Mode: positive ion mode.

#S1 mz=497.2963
Very strong (over 60%): [215.127 [C11H19O4+]]
Strong (25 to 60%): [479.284 [C23H43O10+ loss of H2O]]
Medium (5 to 25%): [89.058,133.088,177.107,197.117 [C11H17O3+],216.133,259.152 [C13H23O5+],303.177,480.294,495.253,495.300]
Weak (up to 5%): [125.095,155.099,304.177,347.203,391.229,435.267]
Interpretation: C23H45O11+; most likely C23H44O11 as [M+H]+. No structure assigned. This scan alone may not settle the call. Confidence 0.80. RT = 3.6 min.
Possible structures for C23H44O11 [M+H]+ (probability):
  O=C(CCCCCCCC(=O)OCCOCCOCCOCCO)OCCOCCOCCO (in silico), p=6%
  O=C(O)CCCCCCCC(=O)OCCOCCOCCOCCOCCOCCOCCO (in silico), p=4%
  other, p=90%

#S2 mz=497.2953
Very strong (over 60%): [215.128 [C11H19O4+]]
Strong (25 to 60%): [89.059 [C4H9O2+],479.287]
Medium (5 to 25%): [124.082,133.083,177.112 [C8H17O4+],181.121,189.118,216.127,259.153 [C13H23O5+],303.183,347.201,391.232 [C19H35O8+],477.297,494.235,494.279,495.211,495.297]
Interpretation: C23H45O11+; most likely C23H44O11 as [M+H]+. No structure assigned. This scan alone may not settle the call. Confidence 0.80. RT = 3.6 min.
Possible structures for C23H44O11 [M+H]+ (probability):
  O=C(CCCCCCCC(=O)OCCOCCOCCOCCO)OCCOCCOCCO (in silico), p=6%
  O=C(O)CCCCCCCC(=O)OCCOCCOCCOCCOCCOCCOCCO (in silico), p=4%
  other, p=90%

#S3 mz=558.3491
Very strong (over 60%): [215.128 [C11H19O4+]]
Strong (25 to 60%): [523.311 [C25H47O11+ loss of H2O + NH3],558.351 [precursor]]
Medium (5 to 25%): [89.058,125.095 [C8H13O+],133.087 [C6H13O3+],147.116 [C11H15+],177.110,189.112 [C9H17O4+],259.139,259.158,303.175 [C22H23O+],347.204,541.317,542.310,555.262,555.304,556.302]
Interpretation: C25H52NO12+; most likely C25H48O12 as [M+NH4]+. No structure assigned. This scan alone may not settle the call. Confidence 0.92. RT = 3.7 min.
Possible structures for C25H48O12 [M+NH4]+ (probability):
  O=C(O)CCCCCCCC(=O)OCCOCCOCCOCCOCCOCCOCCOCCO (in silico), p=13%
  O=C(CCCCCCCC(=O)OCCOCCOCCOCCO)OCCOCCOCCOCCO (in silico), p=6%
  other, p=81%

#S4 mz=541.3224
Very strong (over 60%): [215.127 [C11H19O4+]]
Strong (25 to 60%): [523.309 [C25H47O11+ loss of H2O]]
Medium (5 to 25%): [89.060 [C4H9O2+],133.085 [C6H13O3+],155.105 [C9H15O2+],177.119,216.136,259.152,303.181 [C15H27O6+],304.180,315.163 [C12H27O9+],347.206 [C17H31O7+],371.230,524.316,538.344,539.291,539.347,541.330]
Interpretation: Tentative composition C25H49O12+. This scan alone may not settle the call. Confidence 0.69. RT = 3.7 min.
Possible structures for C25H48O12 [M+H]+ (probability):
  O=C(O)CCCCCCCC(=O)OCCOCCOCCOCCOCCOCCOCCOCCO (in silico), p=11%
  other, p=89%

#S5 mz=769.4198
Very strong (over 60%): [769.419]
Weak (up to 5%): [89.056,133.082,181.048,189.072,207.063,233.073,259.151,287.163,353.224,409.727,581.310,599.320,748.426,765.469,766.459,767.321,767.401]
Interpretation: Tentative composition C34H66NaO17+. Another ion of the same compound would help confirm this. RT = 3.7 min

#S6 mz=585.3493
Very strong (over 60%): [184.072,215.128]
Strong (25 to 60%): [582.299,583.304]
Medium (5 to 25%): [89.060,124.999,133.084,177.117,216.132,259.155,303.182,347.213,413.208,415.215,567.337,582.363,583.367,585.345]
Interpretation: Precursor loses H2O to 567.337. Low-mass fragments fit 89.060 C4H9O2+. No formula scored well. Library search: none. RT = 3.7 min

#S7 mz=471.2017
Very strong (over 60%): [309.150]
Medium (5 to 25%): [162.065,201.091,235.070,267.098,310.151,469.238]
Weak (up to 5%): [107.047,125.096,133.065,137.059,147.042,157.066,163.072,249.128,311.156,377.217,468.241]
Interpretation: Ion formula C26H31O8+; adduct and structure open. This scan alone may not settle the call. RT = 3.8 min

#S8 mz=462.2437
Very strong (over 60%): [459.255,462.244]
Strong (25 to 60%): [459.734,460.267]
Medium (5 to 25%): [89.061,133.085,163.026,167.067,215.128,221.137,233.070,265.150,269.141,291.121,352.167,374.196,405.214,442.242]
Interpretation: No formula scored well. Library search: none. RT = 3.8 min

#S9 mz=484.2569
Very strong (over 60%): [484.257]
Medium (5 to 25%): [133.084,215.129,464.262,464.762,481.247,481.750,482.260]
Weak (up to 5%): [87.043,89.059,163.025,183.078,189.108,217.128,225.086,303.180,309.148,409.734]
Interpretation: Low-mass fragments fit 89.059 C4H9O2+. No formula scored well. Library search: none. RT = 3.8 min

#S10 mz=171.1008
Very strong (over 60%): [171.100 [precursor]]
Strong (25 to 60%): [101.023 [C4H5O3+ loss of C5H10],111.043 [C6H7O2+ loss of C3H8O]]
Medium (5 to 25%): [79.053,81.034 [C5H5O+ loss of C4H10O2],83.049 [C5H7O+ loss of C4H8O2],85.064,91.054 [C7H7+ loss of C2H8O3],93.033 [C6H5O+ loss of C3H10O2],93.069 [C7H9+ loss of C2H6O3],99.042,107.087,108.088,109.098,115.039 [C5H7O3+ loss of C4H8],125.096 [C8H13O+ loss of CH2O2],135.082,141.053]
Interpretation: Ion formula C9H15O3+; adduct and structure open. This scan alone may not settle the call. Confidence 0.97. RT = 3.8 min

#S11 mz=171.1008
Very strong (over 60%): [171.101 [precursor]]
Strong (25 to 60%): [101.022 [C4H5O3+ loss of C5H10]]
Medium (5 to 25%): [79.054 [C6H7+ loss of C3H8O3],85.062,93.069 [C7H9+ loss of C2H6O3],99.043,107.084 [C8H11+ loss of CH2O2 + H2O],111.043 [C6H7O2+ loss of C3H8O],119.036,125.096 [C8H13O+ loss of CH2O2],135.080 [C9H11O+ loss of 2 H2O],153.093]
Weak (up to 5%): [81.069 [C6H9+ loss of C3H6O3],83.048,93.033 [C6H5O+ loss of C3H10O2],97.028 [C5H5O2+ loss of C4H10O],97.102 [C7H13+ loss of C2H2O3],129.053]
Interpretation: C9H15O3+; most likely C9H14O3 as [M+H]+. No structure assigned. This scan alone may not settle the call. Confidence 0.82. RT = 3.8 min.
Possible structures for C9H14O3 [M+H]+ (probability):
  4-methoxy-2-propyl-2,3-dihydropyran-6-one, CCCC1CC(OC)=CC(=O)O1, p=10%
  other, p=90%

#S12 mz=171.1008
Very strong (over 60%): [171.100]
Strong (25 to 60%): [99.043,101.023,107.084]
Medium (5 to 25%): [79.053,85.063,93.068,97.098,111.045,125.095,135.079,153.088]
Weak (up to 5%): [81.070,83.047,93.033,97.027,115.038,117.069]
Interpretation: Precursor loses 2 H2O to 135.079, CH2O2 to 125.095, 3 H2O to 117.069, CH2O2 + H2O to 107.084. Low-mass fragments fit 101.023 C4H5O3+, 81.070 C6H9+. No formula scored well. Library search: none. RT = 3.9 min

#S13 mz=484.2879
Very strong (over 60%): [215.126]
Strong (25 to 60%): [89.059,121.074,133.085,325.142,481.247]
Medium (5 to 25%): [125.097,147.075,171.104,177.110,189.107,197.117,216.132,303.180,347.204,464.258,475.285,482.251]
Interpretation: Tentative composition C25H42NO8+. This scan alone may not settle the call. RT = 3.9 min

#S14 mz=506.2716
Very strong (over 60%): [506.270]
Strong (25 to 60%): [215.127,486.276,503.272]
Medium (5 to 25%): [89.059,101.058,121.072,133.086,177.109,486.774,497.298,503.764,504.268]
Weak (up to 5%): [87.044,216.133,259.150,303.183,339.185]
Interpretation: Tentative composition C25H41NNaO8+. Another ion of the same compound would help confirm this. RT = 3.9 min

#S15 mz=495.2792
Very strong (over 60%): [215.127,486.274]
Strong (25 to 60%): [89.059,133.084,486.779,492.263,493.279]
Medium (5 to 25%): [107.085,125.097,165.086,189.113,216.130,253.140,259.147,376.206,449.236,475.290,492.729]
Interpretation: Tentative composition C23H43O11+. This scan alone may not settle the call. Much of the strong signal is not assigned to this ion. RT = 3.9 min

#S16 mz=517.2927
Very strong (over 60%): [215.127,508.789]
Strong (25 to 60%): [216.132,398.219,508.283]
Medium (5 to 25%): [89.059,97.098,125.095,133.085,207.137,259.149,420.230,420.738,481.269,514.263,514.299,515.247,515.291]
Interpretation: Low-mass fragments fit 89.059 C4H9O2+. No formula scored well. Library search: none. RT = 3.9 min

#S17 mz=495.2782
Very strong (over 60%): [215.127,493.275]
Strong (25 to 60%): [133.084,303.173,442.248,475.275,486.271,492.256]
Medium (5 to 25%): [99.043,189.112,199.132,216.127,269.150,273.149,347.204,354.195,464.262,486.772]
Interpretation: Tentative composition C23H43O11+. This scan alone may not settle the call. Much of the strong signal is not assigned to this ion. RT = 3.9 min

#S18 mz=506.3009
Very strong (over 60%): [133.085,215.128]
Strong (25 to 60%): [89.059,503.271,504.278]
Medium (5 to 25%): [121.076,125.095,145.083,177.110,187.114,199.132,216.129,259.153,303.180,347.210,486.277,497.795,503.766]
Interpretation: Low-mass fragments fit 121.076 C7H9N2+, 89.059 C4H9O2+. Often a marker: 89.059 (polyethylene glycol unit); isomers are possible. No formula scored well. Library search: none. RT = 3.9 min

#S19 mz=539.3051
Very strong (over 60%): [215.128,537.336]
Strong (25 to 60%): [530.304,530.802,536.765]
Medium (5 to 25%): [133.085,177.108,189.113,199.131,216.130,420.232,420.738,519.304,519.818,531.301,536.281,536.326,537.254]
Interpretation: No formula scored well. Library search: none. RT = 3.9 min

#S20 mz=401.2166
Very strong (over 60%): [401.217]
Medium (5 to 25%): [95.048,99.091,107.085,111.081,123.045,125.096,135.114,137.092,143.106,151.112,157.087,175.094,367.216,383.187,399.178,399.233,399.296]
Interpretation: Tentative composition C20H33O8+. RT = 3.9 min

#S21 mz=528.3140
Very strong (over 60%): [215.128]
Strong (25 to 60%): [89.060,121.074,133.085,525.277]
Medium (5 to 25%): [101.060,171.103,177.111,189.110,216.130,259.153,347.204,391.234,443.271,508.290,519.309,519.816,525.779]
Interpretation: Low-mass fragments fit 101.060 C5H9O2+, 89.060 C4H9O2+. Often a marker: 89.060 (polyethylene glycol unit); isomers are possible. No formula scored well. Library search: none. RT = 3.9 min

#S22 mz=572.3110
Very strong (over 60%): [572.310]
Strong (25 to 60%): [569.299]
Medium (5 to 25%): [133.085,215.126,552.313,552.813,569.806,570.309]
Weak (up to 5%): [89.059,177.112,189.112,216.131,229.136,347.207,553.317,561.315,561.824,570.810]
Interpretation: Low-mass fragments fit 133.085 C6H13O3+, 89.059 C4H9O2+. Often a marker: 133.085 (polyethylene glycol unit), 89.059 (polyethylene glycol unit); isomers are possible. No formula scored well. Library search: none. RT = 3.9 min

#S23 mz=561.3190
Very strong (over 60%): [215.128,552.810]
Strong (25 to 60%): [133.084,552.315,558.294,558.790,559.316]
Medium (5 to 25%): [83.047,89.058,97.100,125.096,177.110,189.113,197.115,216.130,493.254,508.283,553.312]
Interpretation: Precursor loses C5H8 to 493.254. Low-mass fragments fit 125.096 C8H13O+. No formula scored well. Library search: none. RT = 3.9 min

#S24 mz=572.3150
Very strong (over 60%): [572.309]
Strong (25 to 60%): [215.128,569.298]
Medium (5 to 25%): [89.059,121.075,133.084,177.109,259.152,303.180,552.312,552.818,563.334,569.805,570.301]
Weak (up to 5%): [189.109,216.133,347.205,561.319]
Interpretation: Low-mass fragments fit 121.075 C7H9N2+, 89.059 C4H9O2+. Often a marker: 89.059 (polyethylene glycol unit); isomers are possible. No formula scored well. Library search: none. RT = 3.9 min

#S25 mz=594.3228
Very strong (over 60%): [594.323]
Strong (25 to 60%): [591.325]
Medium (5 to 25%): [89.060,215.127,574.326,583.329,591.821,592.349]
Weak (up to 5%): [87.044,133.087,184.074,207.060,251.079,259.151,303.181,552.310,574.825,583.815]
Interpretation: Tentative composition C24H49N3NaO12+. Another ion of the same compound would help confirm this. RT = 3.9 min
